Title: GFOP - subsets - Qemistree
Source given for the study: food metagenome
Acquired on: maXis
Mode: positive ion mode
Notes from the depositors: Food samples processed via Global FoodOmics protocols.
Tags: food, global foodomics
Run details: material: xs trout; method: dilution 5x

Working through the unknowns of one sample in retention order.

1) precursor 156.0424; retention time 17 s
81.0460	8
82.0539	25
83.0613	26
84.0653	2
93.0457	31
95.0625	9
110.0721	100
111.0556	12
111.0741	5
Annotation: Fragments with one fitting formula: 93.0457 C5H5N2+.

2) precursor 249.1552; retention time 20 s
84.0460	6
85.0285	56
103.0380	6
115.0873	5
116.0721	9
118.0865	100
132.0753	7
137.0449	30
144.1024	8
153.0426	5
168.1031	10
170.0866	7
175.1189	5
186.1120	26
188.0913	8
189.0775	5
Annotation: Fragments with one fitting formula: 144.1024 C7H14NO2+, 118.0865 C5H12NO2+, 115.0873 C5H11N2O+.

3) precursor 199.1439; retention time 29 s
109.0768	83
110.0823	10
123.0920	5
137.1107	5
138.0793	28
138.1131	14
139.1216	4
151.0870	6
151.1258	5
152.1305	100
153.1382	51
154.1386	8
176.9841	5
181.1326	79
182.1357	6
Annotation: Tentative composition C10H19N2O2+. This scan alone may not settle the call.
Annotated peaks: 153.1382 C9H17N2+ (CH2O2 lost); 151.0870 C8H11N2O+ (C2H8O lost); 138.0793 C7H10N2O+•; 123.0920 C7H11N2+ (C3H8O2 lost); 109.0768 C6H9N2+ (C4H10O2 lost)

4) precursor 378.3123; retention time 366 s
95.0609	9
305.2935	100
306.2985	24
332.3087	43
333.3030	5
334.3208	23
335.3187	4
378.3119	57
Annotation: Neutral losses: CH2O2 to 332.3087. Fragments with one fitting formula: 95.0609 C5H7N2+.

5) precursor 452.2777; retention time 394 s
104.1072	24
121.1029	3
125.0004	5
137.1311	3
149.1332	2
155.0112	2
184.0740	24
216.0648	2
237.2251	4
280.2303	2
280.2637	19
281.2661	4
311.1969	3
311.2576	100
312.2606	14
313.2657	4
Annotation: Ion formula C21H43NO7P+; adduct and structure open. This scan alone may not settle the call.

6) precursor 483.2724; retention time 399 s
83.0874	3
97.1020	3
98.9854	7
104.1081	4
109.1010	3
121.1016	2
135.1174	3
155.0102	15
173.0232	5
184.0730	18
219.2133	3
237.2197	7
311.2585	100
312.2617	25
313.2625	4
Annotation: Tentatively the lipid LPG 16:1 (C22H43O9P, [M+H]+).
Annotated peaks: 311.2585 C19H35O3+; 155.0102 C3H8O5P+; 98.9854 H4O4P+

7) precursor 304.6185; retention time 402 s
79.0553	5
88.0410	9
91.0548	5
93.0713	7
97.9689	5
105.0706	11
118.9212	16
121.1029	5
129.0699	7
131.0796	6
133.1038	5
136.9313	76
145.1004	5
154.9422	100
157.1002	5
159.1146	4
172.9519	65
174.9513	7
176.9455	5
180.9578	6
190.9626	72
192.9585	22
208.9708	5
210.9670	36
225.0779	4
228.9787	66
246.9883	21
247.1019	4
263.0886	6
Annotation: Reads as inorganic or metal-containing ion.

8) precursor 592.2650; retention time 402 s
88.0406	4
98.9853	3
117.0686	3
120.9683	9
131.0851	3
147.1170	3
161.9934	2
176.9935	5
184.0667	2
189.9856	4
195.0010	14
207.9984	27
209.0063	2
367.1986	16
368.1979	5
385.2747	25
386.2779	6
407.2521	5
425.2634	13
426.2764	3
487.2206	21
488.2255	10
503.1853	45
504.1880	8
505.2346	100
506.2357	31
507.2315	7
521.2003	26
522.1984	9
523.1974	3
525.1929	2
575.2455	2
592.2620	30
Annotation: Tentatively the lipid LPS 22:6 (C28H44NO9P, [M+Na]+).
Annotated peaks: 592.2620 precursor; 505.2346 C25H39NaO7P+ (C3H5NO2 lost); 385.2747 C25H37O3+; 368.1979 C17H32NNaO4P+; 207.9984 C3H8NNaO6P+; 176.9935 C3H7NaO5P+; 120.9683 C2H2O4P+

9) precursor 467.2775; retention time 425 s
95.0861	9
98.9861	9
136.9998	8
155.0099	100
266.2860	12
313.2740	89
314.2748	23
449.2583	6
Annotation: Ion formula C22H44O8P+; adduct and structure open.

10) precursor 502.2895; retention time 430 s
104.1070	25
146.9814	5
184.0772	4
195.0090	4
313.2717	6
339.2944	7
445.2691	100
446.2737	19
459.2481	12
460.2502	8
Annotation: C23H46NNaO7P+; most likely C23H46NO7P as [M+Na]+. No structure assigned. Class: Glycerophospholipids.
Annotated peaks: 459.2481 C21H41NaO7P+ (C2H5N lost); 445.2691 C21H43NaO6P+ (C2H3NO lost); 146.9814 C2H5NaO4P+; 104.1070 C5H14NO+

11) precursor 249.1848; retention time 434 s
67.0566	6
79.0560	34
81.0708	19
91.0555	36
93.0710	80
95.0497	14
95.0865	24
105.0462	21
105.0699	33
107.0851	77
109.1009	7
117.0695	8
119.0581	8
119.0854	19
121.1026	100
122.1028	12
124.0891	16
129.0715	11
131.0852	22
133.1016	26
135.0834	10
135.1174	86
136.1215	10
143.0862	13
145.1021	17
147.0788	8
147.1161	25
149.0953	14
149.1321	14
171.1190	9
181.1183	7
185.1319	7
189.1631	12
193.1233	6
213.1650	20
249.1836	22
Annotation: Ion formula C16H25O2+; adduct and structure open.
Annotated peaks: 249.1836 precursor; 213.1650 C16H21+ (2 H2O lost); 193.1233 C12H17O2+ (C4H8 lost); 149.1321 C11H17+; 145.1021 C11H13+; 135.1174 C10H15+; 133.1016 C10H13+; 131.0852 C10H11+; 119.0854 C9H11+; 117.0695 C9H9+; 109.1009 C8H13+; 107.0851 C8H11+; 105.0699 C8H9+; 95.0865 C7H11+; 95.0497 C6H7O+; 93.0710 C7H9+; 91.0555 C7H7+; 81.0708 C6H9+

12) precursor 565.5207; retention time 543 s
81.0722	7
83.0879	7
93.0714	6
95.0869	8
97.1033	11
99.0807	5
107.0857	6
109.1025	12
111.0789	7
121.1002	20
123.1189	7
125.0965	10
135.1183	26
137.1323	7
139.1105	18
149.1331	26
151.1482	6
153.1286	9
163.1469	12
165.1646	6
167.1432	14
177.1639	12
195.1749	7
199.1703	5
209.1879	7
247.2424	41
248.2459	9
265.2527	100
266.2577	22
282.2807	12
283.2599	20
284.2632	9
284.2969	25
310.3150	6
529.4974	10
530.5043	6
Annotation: Ion formula C36H69O4+; adduct and structure open. Class: Fatty Acyls. This scan alone may not settle the call.
Annotated peaks: 265.2527 C18H33O+; 247.2424 C18H31+; 199.1703 C12H23O2+; 195.1749 C13H23O+; 177.1639 C13H21+; 167.1432 C11H19O+; 165.1646 C12H21+; 153.1286 C10H17O+; 151.1482 C11H19+; 149.1331 C11H17+; 137.1323 C10H17+; 135.1183 C10H15+; 125.0965 C8H13O+; 109.1025 C8H13+; 107.0857 C8H11+; 99.0807 C6H11O+

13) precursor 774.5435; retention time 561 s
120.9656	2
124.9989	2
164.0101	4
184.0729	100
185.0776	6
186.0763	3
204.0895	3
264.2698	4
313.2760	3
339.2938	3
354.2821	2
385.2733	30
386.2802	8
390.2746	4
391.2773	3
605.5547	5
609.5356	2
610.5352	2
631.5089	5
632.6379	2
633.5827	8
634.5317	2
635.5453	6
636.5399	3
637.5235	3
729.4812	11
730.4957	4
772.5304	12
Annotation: Tentative composition C45H77NO7P+. Class: Glycerophospholipids.
Annotated peaks: 385.2733 C18H42O6P+; 264.2698 C18H34N+

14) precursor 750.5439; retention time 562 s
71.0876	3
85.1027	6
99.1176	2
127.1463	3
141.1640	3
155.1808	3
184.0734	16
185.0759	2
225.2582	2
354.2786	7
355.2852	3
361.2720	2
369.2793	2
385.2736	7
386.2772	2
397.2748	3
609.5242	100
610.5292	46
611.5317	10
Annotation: Ion formula C43H77NO7P+; adduct and structure open.

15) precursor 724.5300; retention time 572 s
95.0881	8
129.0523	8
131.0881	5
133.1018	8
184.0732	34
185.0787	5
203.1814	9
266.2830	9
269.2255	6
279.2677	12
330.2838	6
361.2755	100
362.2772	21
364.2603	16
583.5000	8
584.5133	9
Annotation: Ion formula C41H75NO7P+; adduct and structure open. Class: Glycerophospholipids. This scan alone may not settle the call.
Annotated peaks: 361.2755 C23H37O3+; 133.1018 C10H13+

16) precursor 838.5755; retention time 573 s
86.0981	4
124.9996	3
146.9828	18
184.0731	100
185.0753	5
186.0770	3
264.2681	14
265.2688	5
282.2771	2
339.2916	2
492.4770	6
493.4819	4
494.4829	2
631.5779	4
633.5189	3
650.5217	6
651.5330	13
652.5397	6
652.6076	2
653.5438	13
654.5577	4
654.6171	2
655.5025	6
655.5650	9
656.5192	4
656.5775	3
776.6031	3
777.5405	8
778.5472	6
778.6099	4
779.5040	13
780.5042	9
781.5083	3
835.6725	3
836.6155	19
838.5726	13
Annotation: C50H81NO7P+; most likely C50H82NO8P as [M+H-H2O]+. No structure assigned. Class: Glycerophospholipids.
Annotated peaks: 838.5726 precursor; 779.5040 C47H72O7P+ (C3H9N lost)
